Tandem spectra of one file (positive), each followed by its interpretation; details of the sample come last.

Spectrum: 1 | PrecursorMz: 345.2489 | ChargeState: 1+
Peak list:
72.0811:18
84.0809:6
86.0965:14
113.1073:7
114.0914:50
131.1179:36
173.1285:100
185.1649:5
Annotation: Tentative composition C16H33N4O4+. Confidence 0.62. tR 28 s.
Annotated peaks: m/z 72.0811 C4H10N+ | m/z 84.0809 C5H10N+ | m/z 86.0965 C5H12N+ | m/z 113.1073 C6H13N2+ | m/z 114.0914 C6H12NO+ | m/z 131.1179 C6H15N2O+ | m/z 173.1285 C8H17N2O2+ | m/z 185.1649 C10H21N2O+

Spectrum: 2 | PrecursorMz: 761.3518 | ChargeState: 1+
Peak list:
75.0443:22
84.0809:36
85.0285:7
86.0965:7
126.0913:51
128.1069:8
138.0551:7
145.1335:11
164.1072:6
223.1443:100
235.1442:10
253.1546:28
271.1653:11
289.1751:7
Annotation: Fragments with one fitting formula: 164.1072 C10H14NO+, 145.1335 C7H17N2O+, 138.0551 C7H8NO2+, 128.1069 C7H14NO+, 126.0913 C7H12NO+, 86.0965 C5H12N+, 85.0285 C4H5O2+, 84.0809 C5H10N+, 75.0443 C3H7O2+. Commonly read as 84.0809 (lysine or pipecolate immonium), though other structures fit. Formula: undetermined. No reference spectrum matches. tR 29 s.

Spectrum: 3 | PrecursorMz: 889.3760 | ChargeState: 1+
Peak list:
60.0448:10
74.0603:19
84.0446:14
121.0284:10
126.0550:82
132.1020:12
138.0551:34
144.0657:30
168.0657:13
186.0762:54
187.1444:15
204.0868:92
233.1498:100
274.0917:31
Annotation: Tentative composition C35H61N4O22+. Confidence 0.71. tR 46 s.
Annotated peaks: m/z 60.0448 C2H6NO+ | m/z 74.0603 C3H8NO+ | m/z 84.0446 C4H6NO+ | m/z 121.0284 C7H5O2+ | m/z 126.0550 C6H8NO2+ | m/z 132.1020 C6H14NO2+ | m/z 138.0551 C7H8NO2+ | m/z 144.0657 C6H10NO3+ | m/z 168.0657 C8H10NO3+ | m/z 186.0762 C8H12NO4+ | m/z 187.1444 C9H19N2O2+ | m/z 204.0868 C8H14NO5+ | m/z 233.1498 C10H21N2O4+ | m/z 274.0917 C11H16NO7+

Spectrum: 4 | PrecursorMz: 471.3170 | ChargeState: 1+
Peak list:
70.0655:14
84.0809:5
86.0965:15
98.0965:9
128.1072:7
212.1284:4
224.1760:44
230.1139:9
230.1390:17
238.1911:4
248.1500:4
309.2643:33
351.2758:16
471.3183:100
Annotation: Losses from the precursor: C6H10O5 to 309.2643. Fragments with one fitting formula: 128.1072 C7H14NO+, 98.0965 C6H12N+, 86.0965 C5H12N+, 84.0809 C5H10N+, 70.0655 C4H8N+. Commonly read as 86.0965 (leucine or isoleucine immonium), 70.0655 (proline immonium), though other structures fit. Ranked ion formulas (unconfirmed): C23H43N4O6+, score 0.20. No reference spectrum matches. tR 56 s.

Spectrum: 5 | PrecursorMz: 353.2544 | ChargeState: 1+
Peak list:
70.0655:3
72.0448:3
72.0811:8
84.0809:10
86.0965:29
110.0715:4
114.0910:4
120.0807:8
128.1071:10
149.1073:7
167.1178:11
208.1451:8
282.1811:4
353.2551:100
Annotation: Tentative composition C18H33N4O3+. Confidence 0.80. tR 57 s.
Annotated peaks: m/z 70.0655 C4H8N+ | m/z 72.0448 C3H6NO+ | m/z 72.0811 C4H10N+ | m/z 84.0809 C5H10N+ | m/z 86.0965 C5H12N+ | m/z 110.0715 C5H8N3+ | m/z 114.0910 C6H12NO+ | m/z 120.0807 C8H10N+ | m/z 128.1071 C7H14NO+ | m/z 149.1073 C9H13N2+ | m/z 167.1178 C9H15N2O+ | m/z 208.1451 C11H18N3O+ | m/z 282.1811 C14H24N3O3+ (C4H9N lost) | m/z 353.2551 precursor

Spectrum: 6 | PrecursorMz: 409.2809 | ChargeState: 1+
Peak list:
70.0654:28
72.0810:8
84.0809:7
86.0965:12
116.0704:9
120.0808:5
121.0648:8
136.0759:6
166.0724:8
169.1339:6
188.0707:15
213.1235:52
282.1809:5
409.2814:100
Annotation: Fragments with one fitting formula: 169.1339 C9H17N2O+, 166.0724 C6H8N5O+, 136.0759 C8H10NO+, 121.0648 C8H9O+, 120.0808 C8H10N+, 116.0704 C5H10NO2+, 86.0965 C5H12N+, 84.0809 C5H10N+, 72.0810 C4H10N+, 70.0654 C4H8N+. Commonly read as 86.0965 (leucine or isoleucine immonium), 70.0654 (proline immonium), though other structures fit. Ranked ion formulas (unconfirmed): C21H37N4O4+, score 0.45. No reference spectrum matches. tR 58 s.

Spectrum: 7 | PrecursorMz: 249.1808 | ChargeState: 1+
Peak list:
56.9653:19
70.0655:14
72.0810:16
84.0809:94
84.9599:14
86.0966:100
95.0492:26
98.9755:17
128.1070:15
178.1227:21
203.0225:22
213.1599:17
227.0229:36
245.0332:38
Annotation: Losses from the precursor: 2 H2O to 213.1599. Fragments with one fitting formula: 128.1070 C7H14NO+, 86.0966 C5H12N+, 84.0809 C5H10N+, 72.0810 C4H10N+, 70.0655 C4H8N+. Commonly read as 86.0966 (leucine or isoleucine immonium), 84.0809 (lysine or pipecolate immonium), though other structures fit. Formula: undetermined. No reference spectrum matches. tR 63 s.

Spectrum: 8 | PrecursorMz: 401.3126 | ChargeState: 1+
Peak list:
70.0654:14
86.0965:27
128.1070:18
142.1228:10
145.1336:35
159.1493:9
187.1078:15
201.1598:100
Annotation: Tentative composition C20H41N4O4+. This ion alone may not settle the call. Confidence 0.77. tR 66 s.
Annotated peaks: m/z 70.0654 C4H8N+ | m/z 86.0965 C5H12N+ | m/z 128.1070 C7H14NO+ | m/z 142.1228 C8H16NO+ | m/z 145.1336 C7H17N2O+ | m/z 159.1493 C8H19N2O+ | m/z 187.1078 C8H15N2O3+ | m/z 201.1598 C10H21N2O2+

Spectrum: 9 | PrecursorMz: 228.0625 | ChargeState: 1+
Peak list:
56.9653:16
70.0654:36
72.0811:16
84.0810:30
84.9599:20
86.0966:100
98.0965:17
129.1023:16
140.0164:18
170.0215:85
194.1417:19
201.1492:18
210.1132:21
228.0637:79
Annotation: Fragments with one fitting formula: 86.0966 C5H12N+, 84.0810 C5H10N+, 72.0811 C4H10N+, 70.0654 C4H8N+. Commonly read as 86.0966 (leucine or isoleucine immonium), 84.0810 (lysine or pipecolate immonium), 70.0654 (proline immonium), though other structures fit. Ranked ion formulas (unconfirmed): C6H15NO6P+, score 0.20. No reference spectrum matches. tR 80 s.

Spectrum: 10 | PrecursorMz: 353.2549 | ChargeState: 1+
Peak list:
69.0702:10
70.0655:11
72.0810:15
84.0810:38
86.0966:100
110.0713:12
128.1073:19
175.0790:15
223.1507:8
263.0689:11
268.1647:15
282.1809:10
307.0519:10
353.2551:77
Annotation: Tentative composition C18H33N4O3+. Confidence 0.61. tR 98 s.
Annotated peaks: m/z 69.0702 C5H9+ | m/z 70.0655 C4H8N+ | m/z 72.0810 C4H10N+ | m/z 84.0810 C5H10N+ | m/z 86.0966 C5H12N+ | m/z 110.0713 C5H8N3+ | m/z 128.1073 C7H14NO+ | m/z 268.1647 C13H22N3O3+ (C5H11N lost) | m/z 282.1809 C14H24N3O3+ (C4H9N lost) | m/z 353.2551 precursor

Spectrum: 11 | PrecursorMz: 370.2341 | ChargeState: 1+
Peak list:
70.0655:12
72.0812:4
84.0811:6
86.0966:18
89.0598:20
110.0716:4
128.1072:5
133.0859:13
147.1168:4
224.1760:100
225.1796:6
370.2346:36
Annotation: Losses from the precursor: C6H10O4 to 224.1760. Fragments with one fitting formula: 128.1072 C7H14NO+, 89.0598 C4H9O2+, 86.0966 C5H12N+, 84.0811 C5H10N+, 70.0655 C4H8N+. Commonly read as 89.0598 (polyethylene glycol unit), 86.0966 (leucine or isoleucine immonium), though other structures fit. Ranked ion formulas (unconfirmed): C18H32N3O5+, score 0.28. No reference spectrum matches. tR 100 s.

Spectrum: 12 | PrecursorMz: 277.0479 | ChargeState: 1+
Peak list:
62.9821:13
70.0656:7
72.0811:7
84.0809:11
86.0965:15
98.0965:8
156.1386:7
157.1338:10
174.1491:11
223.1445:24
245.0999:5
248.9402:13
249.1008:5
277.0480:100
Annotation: Fragments with one fitting formula: 98.0965 C6H12N+, 86.0965 C5H12N+, 84.0809 C5H10N+, 72.0811 C4H10N+, 70.0656 C4H8N+. Commonly read as 86.0965 (leucine or isoleucine immonium), 84.0809 (lysine or pipecolate immonium), 70.0656 (proline immonium), though other structures fit. Formula: undetermined. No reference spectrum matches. tR 108 s.

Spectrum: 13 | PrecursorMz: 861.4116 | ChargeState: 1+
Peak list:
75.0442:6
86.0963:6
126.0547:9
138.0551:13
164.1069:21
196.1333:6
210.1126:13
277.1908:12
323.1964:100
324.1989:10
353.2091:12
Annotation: Fragments with one fitting formula: 164.1069 C10H14NO+, 138.0551 C7H8NO2+, 86.0963 C5H12N+, 75.0442 C3H7O2+. Formula: undetermined. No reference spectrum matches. tR 116 s.

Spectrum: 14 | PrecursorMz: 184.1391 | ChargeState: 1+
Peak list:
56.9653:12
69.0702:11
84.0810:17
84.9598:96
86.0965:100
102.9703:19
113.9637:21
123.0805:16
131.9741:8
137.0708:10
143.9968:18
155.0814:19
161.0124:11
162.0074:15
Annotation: Formula: undetermined. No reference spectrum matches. tR 118 s.

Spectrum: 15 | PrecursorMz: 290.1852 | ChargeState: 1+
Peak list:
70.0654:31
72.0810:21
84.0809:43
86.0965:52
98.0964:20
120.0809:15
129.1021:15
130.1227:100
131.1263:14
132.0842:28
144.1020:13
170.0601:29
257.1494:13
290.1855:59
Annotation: Ranked ion formulas (unconfirmed): C16H24N3O2+, score 0.70. If right, neutral C16H23N3O2, [M+H]+. Assuming C16H24N3O2+: peaks explained: 144.1020 C7H14NO2+, 130.1227 C7H16NO+, 129.1021 C6H13N2O+, 120.0809 C8H10N+, 98.0964 C6H12N+, 86.0965 C5H12N+, 84.0809 C5H10N+, 72.0810 C4H10N+, 70.0654 C4H8N+. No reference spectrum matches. tR 135 s.

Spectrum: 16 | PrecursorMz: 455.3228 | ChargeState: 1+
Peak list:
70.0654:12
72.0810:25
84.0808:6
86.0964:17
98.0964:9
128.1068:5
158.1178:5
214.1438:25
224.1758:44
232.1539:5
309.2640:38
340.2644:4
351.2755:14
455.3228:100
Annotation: Losses from the precursor: C6H10O4 to 309.2640. Ranked ion formulas (unconfirmed): C23H43N4O5+, score 0.86. If right, neutral C23H42N4O5, [M+H]+. Assuming C23H43N4O5+: peaks explained: 351.2755 C19H35N4O2+, 309.2640 C17H33N4O+, 232.1539 C11H22NO4+, 224.1758 C12H22N3O+, 214.1438 C11H20NO3+, 158.1178 C8H16NO2+, 128.1068 C7H14NO+, 98.0964 C6H12N+, 86.0964 C5H12N+, 84.0808 C5H10N+, 72.0810 C4H10N+, 70.0654 C4H8N+. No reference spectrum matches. tR 138 s.

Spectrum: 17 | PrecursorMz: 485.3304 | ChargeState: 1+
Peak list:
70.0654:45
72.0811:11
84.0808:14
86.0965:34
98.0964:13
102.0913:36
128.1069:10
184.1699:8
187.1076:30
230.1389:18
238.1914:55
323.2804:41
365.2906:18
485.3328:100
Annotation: Tentative composition C24H45N4O6+. Confidence 0.67. tR 139 s.
Annotated peaks: m/z 70.0654 C4H8N+ | m/z 72.0811 C4H10N+ | m/z 84.0808 C5H10N+ | m/z 86.0965 C5H12N+ | m/z 98.0964 C6H12N+ | m/z 102.0913 C5H12NO+ | m/z 128.1069 C7H14NO+ | m/z 184.1699 C11H22NO+ | m/z 187.1076 C8H15N2O3+ | m/z 230.1389 C11H20NO4+ | m/z 238.1914 C13H24N3O+ | m/z 323.2804 C18H35N4O+ | m/z 485.3328 precursor

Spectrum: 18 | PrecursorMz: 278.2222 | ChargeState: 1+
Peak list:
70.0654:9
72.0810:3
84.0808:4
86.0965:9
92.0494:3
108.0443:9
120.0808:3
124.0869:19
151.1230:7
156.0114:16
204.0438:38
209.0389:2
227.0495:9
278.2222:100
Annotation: Fragments with one fitting formula: 151.1230 C9H15N2+, 124.0869 C6H10N3+, 120.0808 C8H10N+, 108.0443 C6H6NO+, 92.0494 C6H6N+, 86.0965 C5H12N+, 84.0808 C5H10N+, 72.0810 C4H10N+, 70.0654 C4H8N+. Commonly read as 86.0965 (leucine or isoleucine immonium), 70.0654 (proline immonium), though other structures fit. Formula: undetermined. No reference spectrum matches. tR 141 s.

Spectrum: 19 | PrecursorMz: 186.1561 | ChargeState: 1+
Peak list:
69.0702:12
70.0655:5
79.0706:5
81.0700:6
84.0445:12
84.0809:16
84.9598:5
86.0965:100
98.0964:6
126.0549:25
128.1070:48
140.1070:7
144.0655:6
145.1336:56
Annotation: Formula: undetermined. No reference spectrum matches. tR 143 s.

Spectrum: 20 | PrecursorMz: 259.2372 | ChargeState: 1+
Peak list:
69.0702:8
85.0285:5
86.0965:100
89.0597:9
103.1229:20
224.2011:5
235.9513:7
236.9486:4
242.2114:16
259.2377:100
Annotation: Likely formula C14H30N2O2 ([M+H]+, ion C14H31N2O2+). Likely class: Fatty Acyls. Confidence 0.86. tR 154 s.
Annotated peaks: m/z 69.0702 C5H9+ | m/z 85.0285 C4H5O2+ | m/z 86.0965 C5H12N+ | m/z 103.1229 C5H15N2+ | m/z 224.2011 C14H26NO+ (H2O + NH3 lost) | m/z 242.2114 C14H28NO2+ (NH3 lost) | m/z 259.2377 precursor

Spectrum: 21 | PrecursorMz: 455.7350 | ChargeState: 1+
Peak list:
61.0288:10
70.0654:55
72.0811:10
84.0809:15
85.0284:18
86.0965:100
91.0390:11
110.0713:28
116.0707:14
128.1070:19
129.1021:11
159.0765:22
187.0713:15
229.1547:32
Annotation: Fragments with one fitting formula: 159.0765 C6H11N2O3+, 128.1070 C7H14NO+, 116.0707 C5H10NO2+, 110.0713 C5H8N3+, 91.0390 C3H7O3+, 86.0965 C5H12N+, 85.0284 C4H5O2+, 84.0809 C5H10N+, 72.0811 C4H10N+, 70.0654 C4H8N+, 61.0288 C2H5O2+. Commonly read as 110.0713 (histidine immonium), 86.0965 (leucine or isoleucine immonium), 84.0809 (lysine or pipecolate immonium), though other structures fit. Formula: undetermined. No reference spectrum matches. tR 166 s.

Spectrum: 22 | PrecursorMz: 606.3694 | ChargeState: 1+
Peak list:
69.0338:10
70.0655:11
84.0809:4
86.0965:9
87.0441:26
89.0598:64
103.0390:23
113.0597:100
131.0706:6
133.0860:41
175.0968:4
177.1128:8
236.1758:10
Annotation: Likely formula C26H52O14 ([M+NH4]+, ion C26H56NO14+). A better scan would help confirm this. Confidence 0.91. tR 180 s.
Ranked candidates for C26H52O14 [M+NH4]+: CCOC(=O)COCCOCCOCCOCCOCCOCCOCCOCCOCCOCCOCCO (in silico), p=0.10 | COC(=O)CCOCCOCCOCCOCCOCCOCCOCCOCCOCCOCCOCCO, p=0.06 | something else, p=0.84
Annotated peaks: m/z 69.0338 C4H5O+ | m/z 87.0441 C4H7O2+ | m/z 89.0598 C4H9O2+ | m/z 103.0390 C4H7O3+ | m/z 113.0597 C6H9O2+ | m/z 131.0706 C6H11O3+ | m/z 175.0968 C8H15O4+ | m/z 177.1128 C8H17O4+

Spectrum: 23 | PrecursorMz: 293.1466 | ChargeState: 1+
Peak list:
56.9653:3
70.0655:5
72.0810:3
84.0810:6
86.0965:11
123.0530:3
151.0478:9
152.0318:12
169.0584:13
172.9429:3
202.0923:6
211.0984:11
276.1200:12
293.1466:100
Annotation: Probably FA 8:1 amide of glutamine, C13H22N2O4, as [M+Na]+. Confidence 0.81. tR 189 s.
Annotated peaks: m/z 70.0655 C4H8N+ | m/z 72.0810 C4H10N+ | m/z 84.0810 C5H10N+ | m/z 86.0965 C5H12N+ | m/z 123.0530 C4H8N2NaO+ | m/z 151.0478 C5H8N2NaO2+ | m/z 152.0318 C5H7NNaO3+ | m/z 169.0584 C5H10N2NaO3+ | m/z 276.1200 C13H19NNaO4+ (NH3 lost) | m/z 293.1466 precursor

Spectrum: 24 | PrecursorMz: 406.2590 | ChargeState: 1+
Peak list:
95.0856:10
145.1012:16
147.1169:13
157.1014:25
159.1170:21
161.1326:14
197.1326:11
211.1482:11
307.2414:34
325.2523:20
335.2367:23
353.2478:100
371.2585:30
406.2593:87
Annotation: Fragments with one fitting formula: 161.1326 C12H17+, 159.1170 C12H15+, 157.1014 C12H13+, 147.1169 C11H15+, 145.1012 C11H13+, 95.0856 C7H11+. Formula: undetermined. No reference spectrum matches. tR 236 s.

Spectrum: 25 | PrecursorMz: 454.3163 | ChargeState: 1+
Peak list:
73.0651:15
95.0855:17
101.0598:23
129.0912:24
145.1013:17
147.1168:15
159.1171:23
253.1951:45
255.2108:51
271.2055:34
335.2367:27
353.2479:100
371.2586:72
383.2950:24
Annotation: Tentative composition C25H44NO6+. Confidence 0.57. tR 252 s.
Annotated peaks: m/z 73.0651 C4H9O+ | m/z 95.0855 C7H11+ | m/z 101.0598 C5H9O2+ | m/z 129.0912 C7H13O2+ | m/z 145.1013 C11H13+ | m/z 147.1168 C11H15+ | m/z 159.1171 C12H15+ | m/z 335.2367 C24H31O+ | m/z 353.2479 C24H33O2+ | m/z 371.2586 C24H35O3+ (CH9NO3 lost)

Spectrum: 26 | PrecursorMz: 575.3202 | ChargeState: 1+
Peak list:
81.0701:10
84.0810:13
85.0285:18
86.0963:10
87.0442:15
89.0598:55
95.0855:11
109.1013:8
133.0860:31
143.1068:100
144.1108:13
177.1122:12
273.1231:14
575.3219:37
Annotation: Fragments with one fitting formula: 143.1068 C8H15O2+, 109.1013 C8H13+, 95.0855 C7H11+, 89.0598 C4H9O2+, 87.0442 C4H7O2+, 86.0963 C5H12N+, 85.0285 C4H5O2+, 84.0810 C5H10N+, 81.0701 C6H9+. Commonly read as 89.0598 (polyethylene glycol unit), though other structures fit. Ranked ion formulas (unconfirmed): C24H51N2O11S+, score 0.45. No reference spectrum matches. tR 273 s.

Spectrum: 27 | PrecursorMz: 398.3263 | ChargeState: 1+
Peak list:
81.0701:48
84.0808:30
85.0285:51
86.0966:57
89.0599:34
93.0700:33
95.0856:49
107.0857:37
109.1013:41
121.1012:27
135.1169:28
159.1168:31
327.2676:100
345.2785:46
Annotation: Tentative composition C23H44NO4+. Confidence 0.59. tR 281 s.
Annotated peaks: m/z 81.0701 C6H9+ | m/z 84.0808 C5H10N+ | m/z 85.0285 C4H5O2+ | m/z 86.0966 C5H12N+ | m/z 93.0700 C7H9+ | m/z 95.0856 C7H11+ | m/z 107.0857 C8H11+ | m/z 109.1013 C8H13+ | m/z 121.1012 C9H13+ | m/z 135.1169 C10H15+ | m/z 159.1168 C12H15+ | m/z 327.2676 C23H35O+ (H9NO3 lost) | m/z 345.2785 C23H37O2+ (2 H2O + NH3 lost)

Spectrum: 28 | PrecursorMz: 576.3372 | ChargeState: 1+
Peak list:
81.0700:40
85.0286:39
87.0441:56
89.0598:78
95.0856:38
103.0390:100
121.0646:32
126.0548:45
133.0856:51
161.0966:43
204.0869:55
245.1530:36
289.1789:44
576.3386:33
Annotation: Ranked ion formulas (unconfirmed): C28H50NO11+, score 0.74. Assuming C28H50NO11+: fragments: 289.1789 C18H25O3+, 245.1530 C16H21O2+, 204.0869 C8H14NO5+, 161.0966 C11H13O+, 121.0646 C8H9O+, 103.0390 C4H7O3+, 95.0856 C7H11+, 89.0598 C4H9O2+, 87.0441 C4H7O2+, 85.0286 C4H5O2+, 81.0700 C6H9+. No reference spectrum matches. tR 289 s.

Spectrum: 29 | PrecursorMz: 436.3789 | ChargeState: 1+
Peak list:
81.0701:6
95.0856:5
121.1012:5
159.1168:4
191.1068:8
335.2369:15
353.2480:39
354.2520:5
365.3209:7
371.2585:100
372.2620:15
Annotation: Ion formula C27H50NO3+; adduct and structure open. A better scan would help confirm this. Some main peaks are unassigned, so the spectrum may be mixed. tR 292 s.

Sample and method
Organism: Homo sapiens
Mass spectrometer: Q Exactive
Study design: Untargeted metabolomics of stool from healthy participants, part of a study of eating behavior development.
Method: C18 RP-UHPLC, Q Exactive, positive mode
Material: stool
Clinical group: healthy
Extract: ethanol-water (9:1)
Dataset: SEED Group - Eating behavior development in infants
Tags: Metabolomics
Repository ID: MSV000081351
